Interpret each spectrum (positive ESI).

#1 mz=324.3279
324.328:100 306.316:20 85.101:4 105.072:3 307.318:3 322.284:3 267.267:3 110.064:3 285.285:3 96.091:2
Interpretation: Ion formula probably C21H42NO+. It comes off at 4.6 min.

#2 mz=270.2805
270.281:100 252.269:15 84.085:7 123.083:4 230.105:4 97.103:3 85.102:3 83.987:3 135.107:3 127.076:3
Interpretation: Ion formula probably C17H36NO+. It comes off at 4.6 min.

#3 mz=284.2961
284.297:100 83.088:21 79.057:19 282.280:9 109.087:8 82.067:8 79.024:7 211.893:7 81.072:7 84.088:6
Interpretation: Composition C18H38NO+; not identified further. A better scan would help confirm this. It comes off at 4.7 min.

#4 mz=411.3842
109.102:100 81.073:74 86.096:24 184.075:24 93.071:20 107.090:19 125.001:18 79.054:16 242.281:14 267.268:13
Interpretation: By mass alone: 109.102 C8H13+, 93.071 C7H9+, 86.096 C5H12N+. No confident formula. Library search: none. It comes off at 4.7 min.

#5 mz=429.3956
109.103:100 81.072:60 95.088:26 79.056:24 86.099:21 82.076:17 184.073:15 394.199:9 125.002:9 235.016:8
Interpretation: Ion formula probably C26H53O4+. A better scan would help confirm this. Some main peaks are unassigned, so the spectrum may be mixed. It comes off at 4.7 min.

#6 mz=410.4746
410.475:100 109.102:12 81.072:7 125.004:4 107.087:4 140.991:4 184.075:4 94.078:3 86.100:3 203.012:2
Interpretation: By mass alone: 109.102 C8H13+, 107.087 C8H11+. No confident formula. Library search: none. It comes off at 4.8 min.

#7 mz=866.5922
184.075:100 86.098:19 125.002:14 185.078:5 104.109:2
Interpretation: Tentatively the lipid PC 40:6;O2 (C48H84NO10P, [M+H]+). Estimated probability 0.70. It comes off at 4.8 min.

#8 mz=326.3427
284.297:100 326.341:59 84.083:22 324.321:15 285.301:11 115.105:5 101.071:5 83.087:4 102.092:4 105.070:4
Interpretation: Ion formula probably C21H44NO+. Estimated probability 0.77. It comes off at 4.8 min.
Annotated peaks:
  326.341: C21H44NO+ (precursor)
  284.297: C18H38NO+

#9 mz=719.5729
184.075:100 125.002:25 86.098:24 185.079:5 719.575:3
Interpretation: C39H80N2O7P+; most likely C39H79N2O7P as [M+H]+. No structure assigned. Estimated probability 0.87. It comes off at 4.9 min.

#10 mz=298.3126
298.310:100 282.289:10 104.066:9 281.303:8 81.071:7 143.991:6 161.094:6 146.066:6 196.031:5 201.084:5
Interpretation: Ion formula probably C19H40NO+. It comes off at 5.1 min.

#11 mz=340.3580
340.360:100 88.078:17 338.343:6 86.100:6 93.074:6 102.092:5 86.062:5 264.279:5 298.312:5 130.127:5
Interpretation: Ion formula probably C22H46NO+. A better scan would help confirm this. It comes off at 5.1 min.

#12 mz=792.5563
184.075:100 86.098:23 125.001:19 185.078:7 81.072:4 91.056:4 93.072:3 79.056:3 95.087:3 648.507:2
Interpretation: Ion formula probably C45H79NO8P+. A better scan would help confirm this. Estimated probability 0.74. It comes off at 5.2 min.
Annotated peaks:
  86.098: C5H12N+
  81.072: C6H9+

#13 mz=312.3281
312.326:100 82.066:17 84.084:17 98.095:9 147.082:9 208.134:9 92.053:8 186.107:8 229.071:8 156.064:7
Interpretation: Ion formula probably C20H42NO+. A better scan would help confirm this. It comes off at 5.2 min.

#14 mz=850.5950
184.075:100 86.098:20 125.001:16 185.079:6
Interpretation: C48H85NO9P+; most likely C48H84NO9P as [M+H]+. No structure assigned. Likely class: Glycerophospholipids. Estimated probability 0.89. It comes off at 5.3 min.
Annotated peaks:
  86.098: C5H12N+

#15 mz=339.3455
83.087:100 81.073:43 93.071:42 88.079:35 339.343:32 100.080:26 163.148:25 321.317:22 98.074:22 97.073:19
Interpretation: By mass alone: 93.071 C7H9+, 83.087 C6H11+. No confident formula. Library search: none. It comes off at 5.3 min.

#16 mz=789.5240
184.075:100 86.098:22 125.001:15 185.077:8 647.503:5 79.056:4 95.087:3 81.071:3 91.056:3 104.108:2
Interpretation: Ion formula probably C45H75NO8P+. The selected precursor is its M+1 isotope peak. Estimated probability 0.68. It comes off at 5.4 min.

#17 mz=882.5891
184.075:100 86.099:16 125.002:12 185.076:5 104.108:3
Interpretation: Ion formula probably C52H83NO8P+. The selected precursor is its M+2 isotope peak. Estimated probability 0.67. It comes off at 5.4 min.

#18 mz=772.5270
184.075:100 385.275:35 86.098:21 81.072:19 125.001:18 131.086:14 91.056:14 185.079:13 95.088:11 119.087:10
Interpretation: Ion formula probably C45H75NO7P+. Another ion of the same compound would help confirm this. Estimated probability 0.58. It comes off at 5.4 min.
Annotated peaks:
  131.086: C10H11+
  91.056: C7H7+

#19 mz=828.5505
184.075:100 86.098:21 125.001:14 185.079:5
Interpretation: Ion formula probably C44H79NO11P+. Likely class: Glycerophospholipids. Estimated probability 0.87. It comes off at 5.4 min.
Annotated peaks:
  86.098: C5H12N+

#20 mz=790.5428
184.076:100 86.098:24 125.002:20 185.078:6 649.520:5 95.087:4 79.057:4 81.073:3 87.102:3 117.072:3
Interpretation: Ion formula probably C45H77NO8P+. Likely class: Glycerophospholipids. Estimated probability 0.86. It comes off at 5.5 min.
Annotated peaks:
  649.520: C43H69O4+
  184.076: C12H10NO+

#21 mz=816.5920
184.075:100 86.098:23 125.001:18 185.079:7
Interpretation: Ion formula probably C46H84NNaO7P+. Likely class: Glycerophospholipids. Estimated probability 0.57. It comes off at 5.6 min.

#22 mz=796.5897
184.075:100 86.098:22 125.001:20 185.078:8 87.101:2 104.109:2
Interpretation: Ion formula probably C45H83NO8P+. A better scan would help confirm this. Estimated probability 0.76. It comes off at 5.7 min.
Annotated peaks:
  86.098: C5H12N+

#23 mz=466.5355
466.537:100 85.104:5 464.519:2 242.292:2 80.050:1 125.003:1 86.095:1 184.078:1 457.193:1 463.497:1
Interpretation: Ion formula probably C32H68N+. It comes off at 5.8 min.

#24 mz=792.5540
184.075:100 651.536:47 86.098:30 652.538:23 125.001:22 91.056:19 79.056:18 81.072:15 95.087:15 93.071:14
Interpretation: Composition C45H79NO8P+; not identified further. Likely class: Glycerophospholipids. A better scan would help confirm this. Estimated probability 0.96. It comes off at 6.1 min.
Annotated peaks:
  651.536: C43H71O4+
  95.087: C7H11+
  93.071: C7H9+
  91.056: C7H7+
  86.098: C5H12N+
  81.072: C6H9+
  79.056: C6H7+

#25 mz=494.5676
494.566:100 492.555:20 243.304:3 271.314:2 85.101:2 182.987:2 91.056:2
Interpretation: Ion formula probably C34H72N+. It comes off at 6.1 min.

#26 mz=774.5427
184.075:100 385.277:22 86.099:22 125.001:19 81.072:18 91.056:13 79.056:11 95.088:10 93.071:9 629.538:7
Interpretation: Composition C45H77NO7P+; not identified further. Likely class: Glycerophospholipids. A better scan would help confirm this. Estimated probability 0.93. It comes off at 6.2 min.
Annotated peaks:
  93.071: C7H9+
  91.056: C7H7+
  79.056: C6H7+

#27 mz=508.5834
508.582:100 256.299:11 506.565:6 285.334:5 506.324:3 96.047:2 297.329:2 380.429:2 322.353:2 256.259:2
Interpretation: Ion formula probably C35H74N+. A better scan would help confirm this. It comes off at 6.3 min.

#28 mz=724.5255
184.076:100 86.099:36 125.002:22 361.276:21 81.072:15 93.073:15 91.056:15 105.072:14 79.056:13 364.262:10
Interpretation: Ion formula probably C41H75NO7P+. It comes off at 6.4 min.
Annotated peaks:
  361.276: C23H37O3+
  184.076: C12H10NO+
  91.056: C7H7+
  81.072: C6H9+
  79.056: C6H7+

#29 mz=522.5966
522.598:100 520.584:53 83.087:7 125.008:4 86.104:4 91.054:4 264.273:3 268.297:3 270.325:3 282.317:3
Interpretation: Ion formula probably C36H76N+. It comes off at 6.5 min.

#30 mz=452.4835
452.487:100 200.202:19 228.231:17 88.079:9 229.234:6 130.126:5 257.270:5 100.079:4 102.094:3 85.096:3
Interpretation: [M+H]+ of C30H61NO; a weak lead is N-hexadecyltetradecanamide, CCCCCCCCCCCCCCCCNC(=O)CCCCCCCCCCCCC or something close to it. Estimated probability 0.50. It comes off at 6.6 min.
Ranked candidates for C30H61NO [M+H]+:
  N-octadecyldodecanamide, CCCCCCCCCCCCCCCCCCNC(=O)CCCCCCCCCCC (0.30)
  N-tetradecylhexadecanamide, CCCCCCCCCCCCCCCC(=O)NCCCCCCCCCCCCCC (0.15)
  N-hexadecyltetradecanamide, CCCCCCCCCCCCCCCCNC(=O)CCCCCCCCCCCCC (0.12)
  N-dodecyloctadecanamide, CCCCCCCCCCCCCCCCCC(=O)NCCCCCCCCCCCC (0.08)
  not listed (0.35)
Annotated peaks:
  452.487: C30H62NO+ (precursor)
  228.231: C14H30NO+
  200.202: C12H26NO+

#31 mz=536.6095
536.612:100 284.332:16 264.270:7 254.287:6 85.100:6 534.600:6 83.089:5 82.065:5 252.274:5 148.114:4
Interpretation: Ion formula probably C37H78N+. A better scan would help confirm this. It comes off at 6.6 min.

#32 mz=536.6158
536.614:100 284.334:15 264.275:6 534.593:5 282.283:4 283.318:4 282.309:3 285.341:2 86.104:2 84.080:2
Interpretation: Ion formula probably C37H78N+. A better scan would help confirm this. It comes off at 6.7 min.

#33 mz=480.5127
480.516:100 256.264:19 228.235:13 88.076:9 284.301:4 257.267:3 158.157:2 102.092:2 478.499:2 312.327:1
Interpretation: C32H66NO+; most likely C32H65NO as [M+H]+. No structure assigned. Likely class: Fatty Acyls. Estimated probability 0.95. It comes off at 6.9 min.
Ranked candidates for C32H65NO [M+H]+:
  N-hexadecylhexadecanamide, CCCCCCCCCCCCCCCCNC(=O)CCCCCCCCCCCCCCC (0.30)
  N-octadecyltetradecanamide, CCCCCCCCCCCCCCCCCCNC(=O)CCCCCCCCCCCCC (0.29)
  N-tetradecyloctadecanamide, CCCCCCCCCCCCCCCCCC(=O)NCCCCCCCCCCCCCC (0.03)
  not listed (0.38)
Annotated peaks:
  480.516: C32H66NO+ (precursor)
  312.327: C20H42NO+
  256.264: C16H34NO+
  228.235: C14H30NO+
  102.092: C5H12NO+
  88.076: C4H10NO+

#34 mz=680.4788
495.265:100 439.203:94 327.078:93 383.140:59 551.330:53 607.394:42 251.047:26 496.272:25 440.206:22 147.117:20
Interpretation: [M+NH4]+ of C42H63O4P, probably Tris(2,4-di-tert-butylphenyl)phosphate, CC(C)(C)c1ccc(OP(=O)(Oc2ccc(C(C)(C)C)cc2C(C)(C)C)Oc2ccc(C(C)(C)C)cc2C(C)(C)C)c(C(C)(C)C)c1. Likely class: Organic phosphoric acids and derivatives. Estimated probability 0.71. It comes off at 7.0 min.
Ranked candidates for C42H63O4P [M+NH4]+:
  Tris(2,4-di-tert-butylphenyl)phosphate, CC(C)(C)c1ccc(OP(=O)(Oc2ccc(C(C)(C)C)cc2C(C)(C)C)Oc2ccc(C(C)(C)C)cc2C(C)(C)C)c(C(C)(C)C)c1 (0.71)
  not listed (0.29)
Annotated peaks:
  607.394: C38H56O4P+
  551.330: C34H48O4P+
  495.265: C30H40O4P+
  439.203: C26H32O4P+
  383.140: C22H24O4P+
  147.117: C11H15+

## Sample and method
Source: Mus musculus
Mass spectrometer: maXis
Preparation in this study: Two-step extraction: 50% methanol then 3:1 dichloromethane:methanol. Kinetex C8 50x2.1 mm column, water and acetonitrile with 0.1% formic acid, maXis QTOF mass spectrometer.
Health: acute Trypanosoma cruzi infection (Chagas disease)
Material: heart tissue
Title: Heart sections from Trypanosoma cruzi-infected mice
